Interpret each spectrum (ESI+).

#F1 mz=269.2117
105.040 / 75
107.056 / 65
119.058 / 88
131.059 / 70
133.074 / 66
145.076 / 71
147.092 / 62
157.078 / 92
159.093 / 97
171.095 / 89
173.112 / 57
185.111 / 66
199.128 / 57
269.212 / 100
Formula: undetermined. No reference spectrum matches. Elutes at 395 s.

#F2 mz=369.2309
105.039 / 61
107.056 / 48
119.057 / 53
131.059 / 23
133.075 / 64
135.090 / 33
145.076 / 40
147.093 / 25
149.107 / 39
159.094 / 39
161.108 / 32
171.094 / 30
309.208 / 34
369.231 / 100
Low-mass fragments fit 149.107 C9H13N2+, 145.076 C9H9N2+. Formula: undetermined. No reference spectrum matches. Elutes at 396 s.

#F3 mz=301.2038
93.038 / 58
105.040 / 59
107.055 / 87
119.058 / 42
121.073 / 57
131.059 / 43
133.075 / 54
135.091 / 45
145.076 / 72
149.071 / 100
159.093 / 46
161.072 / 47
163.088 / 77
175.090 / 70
Low-mass fragments fit 145.076 C9H9N2+. Formula: undetermined. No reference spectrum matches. Elutes at 408 s.

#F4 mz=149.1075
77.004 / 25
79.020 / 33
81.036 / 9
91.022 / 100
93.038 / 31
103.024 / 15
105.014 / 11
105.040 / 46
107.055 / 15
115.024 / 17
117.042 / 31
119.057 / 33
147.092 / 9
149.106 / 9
Tentative composition C9H13N2+. The call may need more than this one scan. Some main peaks are unassigned, so the spectrum may be mixed. Elutes at 413 s.

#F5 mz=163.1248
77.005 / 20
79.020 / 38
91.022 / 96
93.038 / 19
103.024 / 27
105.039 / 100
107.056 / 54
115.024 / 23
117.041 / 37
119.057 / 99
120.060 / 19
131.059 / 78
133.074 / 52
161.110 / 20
Formula: undetermined. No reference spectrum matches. Elutes at 414 s.

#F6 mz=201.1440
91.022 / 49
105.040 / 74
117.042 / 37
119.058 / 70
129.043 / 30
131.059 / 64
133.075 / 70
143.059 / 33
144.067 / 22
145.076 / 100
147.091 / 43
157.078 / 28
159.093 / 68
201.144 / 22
Formula: undetermined. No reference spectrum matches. Elutes at 414 s.

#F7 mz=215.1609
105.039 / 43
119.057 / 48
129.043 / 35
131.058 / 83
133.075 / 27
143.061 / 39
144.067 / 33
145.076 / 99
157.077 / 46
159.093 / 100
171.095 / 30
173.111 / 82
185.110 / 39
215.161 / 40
Formula: undetermined. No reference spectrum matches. Elutes at 415 s.

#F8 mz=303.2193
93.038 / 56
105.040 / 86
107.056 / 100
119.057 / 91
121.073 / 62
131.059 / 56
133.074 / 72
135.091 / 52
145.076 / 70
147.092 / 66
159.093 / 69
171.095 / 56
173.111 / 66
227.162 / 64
Low-mass fragments fit 145.076 C9H9N2+. Formula: undetermined. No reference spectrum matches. Elutes at 422 s.

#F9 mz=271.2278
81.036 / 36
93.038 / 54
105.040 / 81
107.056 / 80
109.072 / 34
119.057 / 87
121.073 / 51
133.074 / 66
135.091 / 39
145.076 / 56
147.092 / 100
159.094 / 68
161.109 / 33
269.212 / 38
Formula: undetermined. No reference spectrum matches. Elutes at 426 s.

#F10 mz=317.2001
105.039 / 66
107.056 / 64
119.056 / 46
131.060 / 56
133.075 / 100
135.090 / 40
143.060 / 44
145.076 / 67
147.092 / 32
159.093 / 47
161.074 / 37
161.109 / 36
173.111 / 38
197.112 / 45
Low-mass fragments fit 145.076 C9H9N2+, 143.060 C9H7N2+. Formula: undetermined. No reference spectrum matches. Elutes at 427 s.

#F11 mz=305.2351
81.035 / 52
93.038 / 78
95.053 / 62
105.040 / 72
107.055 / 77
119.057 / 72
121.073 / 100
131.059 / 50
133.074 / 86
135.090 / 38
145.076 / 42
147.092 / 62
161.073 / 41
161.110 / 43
Low-mass fragments fit 145.076 C9H9N2+. Formula: undetermined. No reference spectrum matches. Elutes at 433 s.

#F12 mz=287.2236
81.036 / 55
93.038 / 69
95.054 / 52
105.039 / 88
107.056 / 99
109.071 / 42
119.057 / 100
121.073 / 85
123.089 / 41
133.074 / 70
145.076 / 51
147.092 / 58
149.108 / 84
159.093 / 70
Low-mass fragments fit 145.076 C9H9N2+. Formula: undetermined. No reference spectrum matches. Elutes at 437 s.

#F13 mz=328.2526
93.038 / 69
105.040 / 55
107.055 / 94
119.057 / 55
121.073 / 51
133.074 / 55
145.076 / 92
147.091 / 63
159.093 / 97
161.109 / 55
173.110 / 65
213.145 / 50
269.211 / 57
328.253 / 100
Formula: undetermined. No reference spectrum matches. Elutes at 439 s.

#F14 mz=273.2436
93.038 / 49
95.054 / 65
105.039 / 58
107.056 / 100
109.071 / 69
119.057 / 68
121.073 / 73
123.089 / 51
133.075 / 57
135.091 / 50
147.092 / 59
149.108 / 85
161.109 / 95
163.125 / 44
Formula: undetermined. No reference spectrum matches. Elutes at 445 s.

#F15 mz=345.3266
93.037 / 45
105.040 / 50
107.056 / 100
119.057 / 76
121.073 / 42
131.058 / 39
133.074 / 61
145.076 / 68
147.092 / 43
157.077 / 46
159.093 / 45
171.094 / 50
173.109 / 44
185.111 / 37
Low-mass fragments fit 145.076 C9H9N2+. Formula: undetermined. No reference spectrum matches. Elutes at 446 s.

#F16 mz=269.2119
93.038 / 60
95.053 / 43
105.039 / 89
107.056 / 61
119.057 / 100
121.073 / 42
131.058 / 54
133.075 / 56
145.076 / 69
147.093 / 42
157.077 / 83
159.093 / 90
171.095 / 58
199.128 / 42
Formula: undetermined. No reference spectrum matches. Elutes at 452 s.

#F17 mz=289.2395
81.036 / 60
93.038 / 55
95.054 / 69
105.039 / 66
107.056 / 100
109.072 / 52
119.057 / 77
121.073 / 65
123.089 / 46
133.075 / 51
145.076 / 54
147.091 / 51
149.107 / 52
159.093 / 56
Low-mass fragments fit 149.107 C9H13N2+, 145.076 C9H9N2+. Formula: undetermined. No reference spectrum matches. Elutes at 455 s.

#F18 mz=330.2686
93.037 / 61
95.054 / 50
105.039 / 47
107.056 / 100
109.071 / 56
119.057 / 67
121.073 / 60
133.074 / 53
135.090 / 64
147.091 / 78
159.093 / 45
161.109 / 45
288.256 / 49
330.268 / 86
Neutral losses: C2H2O to 288.256. Formula: undetermined. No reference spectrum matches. Elutes at 455 s.

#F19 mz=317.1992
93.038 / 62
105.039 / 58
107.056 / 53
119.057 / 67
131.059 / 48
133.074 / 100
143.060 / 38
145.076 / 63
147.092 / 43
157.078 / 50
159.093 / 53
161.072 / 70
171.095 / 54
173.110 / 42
Low-mass fragments fit 145.076 C9H9N2+, 143.060 C9H7N2+. Formula: undetermined. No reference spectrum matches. Elutes at 477 s.

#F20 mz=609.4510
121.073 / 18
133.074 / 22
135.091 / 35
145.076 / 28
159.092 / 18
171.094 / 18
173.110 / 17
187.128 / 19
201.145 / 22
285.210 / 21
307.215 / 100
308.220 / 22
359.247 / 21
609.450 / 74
Low-mass fragments fit 145.076 C9H9N2+. Formula: undetermined. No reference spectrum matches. Elutes at 481 s.

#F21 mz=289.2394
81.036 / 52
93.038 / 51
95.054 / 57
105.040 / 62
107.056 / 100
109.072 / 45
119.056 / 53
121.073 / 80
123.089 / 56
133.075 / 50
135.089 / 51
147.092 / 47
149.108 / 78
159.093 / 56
Low-mass fragments fit 149.108 C9H13N2+. Formula: undetermined. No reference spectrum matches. Elutes at 482 s.

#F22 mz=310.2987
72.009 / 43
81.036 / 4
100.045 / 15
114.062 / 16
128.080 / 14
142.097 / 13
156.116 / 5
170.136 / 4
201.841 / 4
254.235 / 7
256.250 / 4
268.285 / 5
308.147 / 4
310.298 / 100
Neutral losses: C4H8 to 254.235. Formula: undetermined. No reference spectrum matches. Elutes at 490 s.

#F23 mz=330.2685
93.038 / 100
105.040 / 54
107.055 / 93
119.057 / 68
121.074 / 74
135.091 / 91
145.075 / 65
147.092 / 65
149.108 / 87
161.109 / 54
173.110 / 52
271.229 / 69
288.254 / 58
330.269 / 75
Formula: undetermined. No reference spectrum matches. Elutes at 491 s.

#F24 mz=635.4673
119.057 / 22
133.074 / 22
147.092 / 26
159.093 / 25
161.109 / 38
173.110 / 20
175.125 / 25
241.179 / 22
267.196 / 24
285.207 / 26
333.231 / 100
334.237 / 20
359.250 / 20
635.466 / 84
Formula: undetermined. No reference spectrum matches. Elutes at 493 s.

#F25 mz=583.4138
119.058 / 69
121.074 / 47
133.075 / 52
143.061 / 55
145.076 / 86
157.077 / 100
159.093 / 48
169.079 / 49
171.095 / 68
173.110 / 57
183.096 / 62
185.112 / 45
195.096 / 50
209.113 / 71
Low-mass fragments fit 145.076 C9H9N2+, 143.061 C9H7N2+. Formula: undetermined. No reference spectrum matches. Elutes at 494 s.

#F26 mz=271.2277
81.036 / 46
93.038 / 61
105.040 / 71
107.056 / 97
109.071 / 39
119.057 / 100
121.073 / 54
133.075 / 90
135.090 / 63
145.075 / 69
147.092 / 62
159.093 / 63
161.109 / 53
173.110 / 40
Formula: undetermined. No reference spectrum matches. Elutes at 495 s.

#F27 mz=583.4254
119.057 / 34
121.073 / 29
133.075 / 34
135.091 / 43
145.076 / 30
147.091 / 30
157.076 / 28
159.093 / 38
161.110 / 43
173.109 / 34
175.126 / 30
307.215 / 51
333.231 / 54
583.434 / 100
Low-mass fragments fit 157.076 C10H9N2+, 145.076 C9H9N2+. Formula: undetermined. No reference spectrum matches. Elutes at 511 s.

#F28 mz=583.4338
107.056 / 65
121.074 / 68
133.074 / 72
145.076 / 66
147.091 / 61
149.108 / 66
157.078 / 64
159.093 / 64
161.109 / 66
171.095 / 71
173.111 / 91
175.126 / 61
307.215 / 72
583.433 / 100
Low-mass fragments fit 145.076 C9H9N2+. Formula: undetermined. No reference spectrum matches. Elutes at 513 s.

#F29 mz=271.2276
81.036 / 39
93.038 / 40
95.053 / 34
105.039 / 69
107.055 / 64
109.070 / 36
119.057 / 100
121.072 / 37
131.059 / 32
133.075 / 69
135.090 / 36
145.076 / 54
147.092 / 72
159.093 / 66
Formula: undetermined. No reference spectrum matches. Elutes at 520 s.

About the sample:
Organism or sample type: Sarcophyton trocheliophorum
Mass spectrometer: maXis
Preparation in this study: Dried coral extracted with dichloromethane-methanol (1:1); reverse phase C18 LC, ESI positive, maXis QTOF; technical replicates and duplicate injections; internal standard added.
Extract: dichloromethane-methanol (1:1)
Setting: KB Channel
Material: soft coral crude extract
Method: C18 reverse phase, ESI positive, maXis
Latitude and longitude as deposited: 7.31 N, 134.52 E
Data set: Sarcophyton coral samples from Palau
